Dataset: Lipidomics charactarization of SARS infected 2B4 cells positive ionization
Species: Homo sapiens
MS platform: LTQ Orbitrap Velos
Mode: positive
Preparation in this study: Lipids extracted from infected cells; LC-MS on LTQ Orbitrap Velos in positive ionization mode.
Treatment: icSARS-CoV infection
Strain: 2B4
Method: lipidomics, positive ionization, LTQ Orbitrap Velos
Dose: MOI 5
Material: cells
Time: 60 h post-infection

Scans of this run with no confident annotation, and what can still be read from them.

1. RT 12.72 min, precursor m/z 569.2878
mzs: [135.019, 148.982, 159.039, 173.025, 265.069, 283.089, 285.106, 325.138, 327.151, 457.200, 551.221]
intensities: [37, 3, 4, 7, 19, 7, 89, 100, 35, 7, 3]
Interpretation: Best ion formula, uncertain: C36H41O6+. A better scan would help confirm this. Some main peaks are unassigned, so the spectrum may be mixed.

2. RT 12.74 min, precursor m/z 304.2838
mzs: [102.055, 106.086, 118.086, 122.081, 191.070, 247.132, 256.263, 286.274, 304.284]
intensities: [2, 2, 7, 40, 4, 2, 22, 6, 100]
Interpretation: Tentatively N,N-bis(2-hydroxyethyl)tridecan-1-amine oxide, CCCCCCCCCCCCC[N+]([O-])(CCO)CCO or a related isomer (C17H37NO3, [M+H]+). Class: Organonitrogen compounds.
Fragment ions: 102.055 C4H8NO2+ | 106.086 C4H12NO2+ | 118.086 C5H12NO2+ | 122.081 C4H12NO3+ | 256.263 C16H34NO+ loss of CH4O2 | 286.274 C17H36NO2+ loss of H2O | 304.284 precursor
Chance of each structure for C17H37NO3 [M+H]+: N,N-bis(2-hydroxyethyl)tridecan-1-amine oxide, CCCCCCCCCCCCC[N+]([O-])(CCO)CCO, p=0.38 | something else, p=0.62

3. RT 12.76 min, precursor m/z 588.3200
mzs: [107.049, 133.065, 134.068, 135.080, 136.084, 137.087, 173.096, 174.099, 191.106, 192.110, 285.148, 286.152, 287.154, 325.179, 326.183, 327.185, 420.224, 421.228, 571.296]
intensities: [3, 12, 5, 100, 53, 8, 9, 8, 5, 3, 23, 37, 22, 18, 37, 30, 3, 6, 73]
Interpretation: Best ion formula, uncertain: C36H44NO6+. What was isolated is the M+2 isotope of that ion.

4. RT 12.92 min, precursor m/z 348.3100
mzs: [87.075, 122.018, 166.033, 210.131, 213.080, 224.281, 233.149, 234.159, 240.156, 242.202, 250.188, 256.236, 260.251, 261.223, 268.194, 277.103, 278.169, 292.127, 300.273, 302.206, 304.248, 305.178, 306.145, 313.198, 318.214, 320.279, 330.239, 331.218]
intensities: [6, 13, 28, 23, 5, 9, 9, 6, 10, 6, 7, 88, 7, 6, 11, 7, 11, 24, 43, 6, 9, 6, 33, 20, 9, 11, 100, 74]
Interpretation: Best ion formula, uncertain: C19H42NO4+. A better scan would help confirm this. Some main peaks are unassigned, so the spectrum may be mixed.

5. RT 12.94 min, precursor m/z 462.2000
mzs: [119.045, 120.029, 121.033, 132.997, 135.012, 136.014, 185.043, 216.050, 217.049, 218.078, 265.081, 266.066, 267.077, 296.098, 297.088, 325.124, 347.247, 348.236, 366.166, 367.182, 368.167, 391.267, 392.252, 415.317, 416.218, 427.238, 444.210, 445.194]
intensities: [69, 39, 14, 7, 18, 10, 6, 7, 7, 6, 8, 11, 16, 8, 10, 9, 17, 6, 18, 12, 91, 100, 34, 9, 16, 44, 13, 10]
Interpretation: Best ion formula, uncertain: C26H28N3O5+. A better scan would help confirm this. Some main peaks are unassigned, so the spectrum may be mixed.

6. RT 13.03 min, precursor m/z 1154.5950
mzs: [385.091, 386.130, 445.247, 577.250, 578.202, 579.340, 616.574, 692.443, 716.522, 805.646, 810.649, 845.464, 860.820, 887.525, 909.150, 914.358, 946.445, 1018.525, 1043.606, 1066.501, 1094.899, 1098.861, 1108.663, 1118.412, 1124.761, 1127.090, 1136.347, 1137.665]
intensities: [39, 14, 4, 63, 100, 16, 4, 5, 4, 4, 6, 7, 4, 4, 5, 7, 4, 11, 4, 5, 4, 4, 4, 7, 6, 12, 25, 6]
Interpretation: Best ion formula, uncertain: C72H84NO12+. This ion alone may not settle the call. Some main peaks are unassigned, so the spectrum may be mixed.

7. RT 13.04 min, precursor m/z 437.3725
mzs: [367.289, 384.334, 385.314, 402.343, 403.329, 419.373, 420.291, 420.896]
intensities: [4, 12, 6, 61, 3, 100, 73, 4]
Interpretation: Best ion formula, uncertain: C26H49N2O3+. A better scan would help confirm this. Some main peaks are unassigned, so the spectrum may be mixed.

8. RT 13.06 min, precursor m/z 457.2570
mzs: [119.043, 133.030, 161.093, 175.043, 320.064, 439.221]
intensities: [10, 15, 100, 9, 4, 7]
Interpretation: Best ion formula, uncertain: C27H37O6+. A better scan would help confirm this. Some main peaks are unassigned, so the spectrum may be mixed.

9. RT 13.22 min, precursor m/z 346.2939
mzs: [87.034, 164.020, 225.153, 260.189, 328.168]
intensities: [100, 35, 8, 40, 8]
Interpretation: The ion is C19H40NO4+. A better scan would help confirm this. Some main peaks are unassigned, so the spectrum may be mixed.

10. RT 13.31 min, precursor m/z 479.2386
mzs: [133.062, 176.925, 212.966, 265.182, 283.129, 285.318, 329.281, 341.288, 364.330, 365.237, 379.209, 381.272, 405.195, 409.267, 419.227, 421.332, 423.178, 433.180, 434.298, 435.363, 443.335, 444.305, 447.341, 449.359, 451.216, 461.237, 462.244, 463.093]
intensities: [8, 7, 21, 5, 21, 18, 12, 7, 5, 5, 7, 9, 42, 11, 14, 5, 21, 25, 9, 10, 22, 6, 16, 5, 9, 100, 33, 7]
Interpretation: Best ion formula, uncertain: C27H36NaO6+.

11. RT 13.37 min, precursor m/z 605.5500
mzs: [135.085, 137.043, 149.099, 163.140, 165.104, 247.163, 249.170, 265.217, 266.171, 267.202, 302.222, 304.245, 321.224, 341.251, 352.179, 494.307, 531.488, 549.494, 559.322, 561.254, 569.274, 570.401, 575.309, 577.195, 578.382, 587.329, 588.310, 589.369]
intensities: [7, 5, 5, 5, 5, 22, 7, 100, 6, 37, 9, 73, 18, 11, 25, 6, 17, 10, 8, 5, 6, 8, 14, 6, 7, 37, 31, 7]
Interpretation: The ion is C39H73O4+. A better scan would help confirm this.

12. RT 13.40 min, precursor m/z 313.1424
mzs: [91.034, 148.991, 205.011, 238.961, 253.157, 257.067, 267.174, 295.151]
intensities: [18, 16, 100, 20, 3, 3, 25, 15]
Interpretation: The ion is C19H21O4+. A better scan would help confirm this. Some main peaks are unassigned, so the spectrum may be mixed.

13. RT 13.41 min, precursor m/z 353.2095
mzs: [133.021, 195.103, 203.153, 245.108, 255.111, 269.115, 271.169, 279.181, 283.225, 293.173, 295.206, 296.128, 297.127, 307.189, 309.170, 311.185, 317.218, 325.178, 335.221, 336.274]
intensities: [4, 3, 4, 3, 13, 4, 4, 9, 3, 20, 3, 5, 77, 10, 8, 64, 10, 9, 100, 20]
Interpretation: Best ion formula, uncertain: C23H29O3+. A better scan would help confirm this. Some main peaks are unassigned, so the spectrum may be mixed.

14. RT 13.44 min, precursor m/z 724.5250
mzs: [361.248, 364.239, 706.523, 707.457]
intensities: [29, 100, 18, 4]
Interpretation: Best ion formula, uncertain: C41H75NO7P+. A better scan would help confirm this.
Fragment ions: 361.248 C19H38O4P+

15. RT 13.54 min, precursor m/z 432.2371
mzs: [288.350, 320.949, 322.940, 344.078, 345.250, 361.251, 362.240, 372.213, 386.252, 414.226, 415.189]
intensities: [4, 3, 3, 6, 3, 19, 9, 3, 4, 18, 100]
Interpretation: Best ion formula, uncertain: C24H34NO6+. A better scan would help confirm this. Some main peaks are unassigned, so the spectrum may be mixed.

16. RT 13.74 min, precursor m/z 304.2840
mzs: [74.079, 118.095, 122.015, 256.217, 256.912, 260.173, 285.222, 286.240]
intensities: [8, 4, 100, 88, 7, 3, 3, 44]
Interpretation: The ion is C17H38NO3+. A better scan would help confirm this.

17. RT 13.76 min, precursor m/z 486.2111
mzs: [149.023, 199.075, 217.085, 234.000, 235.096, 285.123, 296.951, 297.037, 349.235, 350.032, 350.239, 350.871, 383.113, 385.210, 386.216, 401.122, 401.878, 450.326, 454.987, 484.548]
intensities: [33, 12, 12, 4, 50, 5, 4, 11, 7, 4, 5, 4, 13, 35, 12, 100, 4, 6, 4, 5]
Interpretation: Likely formula C26H28O8 ([M+NH4]+, ion C26H32NO8+). A better scan would help confirm this.
Fragment ions: 149.023 C8H5O3+ | 199.075 C13H11O2+ | 217.085 C13H13O3+ | 235.096 C13H15O4+ | 383.113 C21H19O7+ | 401.122 C21H21O8+ loss of C5H11N
Chance of each structure for C26H28O8 [M+NH4]+: CC1(C)COC(=O)c2cccc(c2)C(=O)OCC(C)(C)COC(=O)c2cccc(c2)C(=O)OC1, p=0.12 | CC1(C)COC(=O)c2ccc(cc2)C(=O)OCC(C)(C)COC(=O)c2ccc(cc2)C(=O)OC1, p=0.11 | O=C1OCCCCCOC(=O)c2ccc(cc2)C(=O)OCCCCCOC(=O)c2ccc1cc2, p=0.11 | CC1(C)COC(=O)c2ccccc2C(=O)OCC(C)(C)COC(=O)c2ccccc2C(=O)OC1, p=0.03 | something else, p=0.63

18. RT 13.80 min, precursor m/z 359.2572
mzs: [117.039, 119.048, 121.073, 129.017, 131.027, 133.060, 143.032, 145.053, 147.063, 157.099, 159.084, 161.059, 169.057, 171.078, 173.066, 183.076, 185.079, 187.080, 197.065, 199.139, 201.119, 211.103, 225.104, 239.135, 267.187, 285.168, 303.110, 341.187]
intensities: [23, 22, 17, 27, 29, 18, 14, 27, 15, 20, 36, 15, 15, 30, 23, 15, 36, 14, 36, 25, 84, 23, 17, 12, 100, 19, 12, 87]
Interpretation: The ion is C23H35O3+. A better scan would help confirm this. Some main peaks are unassigned, so the spectrum may be mixed.

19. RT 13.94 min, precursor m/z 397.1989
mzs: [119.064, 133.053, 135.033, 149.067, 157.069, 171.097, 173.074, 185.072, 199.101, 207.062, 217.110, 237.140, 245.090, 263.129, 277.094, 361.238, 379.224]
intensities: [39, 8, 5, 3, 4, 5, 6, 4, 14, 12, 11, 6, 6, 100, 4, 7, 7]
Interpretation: Likely formula C24H28O5 ([M+H]+, ion C24H29O5+). A better scan would help confirm this.
Fragment ions: 263.129 C15H19O4+
